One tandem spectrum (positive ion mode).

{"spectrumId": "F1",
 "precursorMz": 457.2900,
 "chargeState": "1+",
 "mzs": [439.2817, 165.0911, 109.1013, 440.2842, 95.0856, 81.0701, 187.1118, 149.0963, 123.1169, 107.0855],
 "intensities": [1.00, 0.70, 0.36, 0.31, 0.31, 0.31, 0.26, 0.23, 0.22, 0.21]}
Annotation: Precursor loses H2O to 439.2817. Ranked ion formulas (unconfirmed): C23H41N2O7+ (90% of fragment height). If right, neutral C23H40N2O7, [M+H]+. Assuming C23H41N2O7+: fragments: 439.2817 C23H39N2O6+, 187.1118 C13H15O+, 165.0911 C10H13O2+, 149.0963 C10H13O+, 123.1169 C9H15+, 109.1013 C8H13+, 107.0855 C8H11+, 95.0856 C7H11+, 81.0701 C6H9+. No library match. tR 5.6 min.

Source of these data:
Species: Rattus norvegicus
MS platform: Q Exactive
Material: feces
Data set: ONR RatStudy
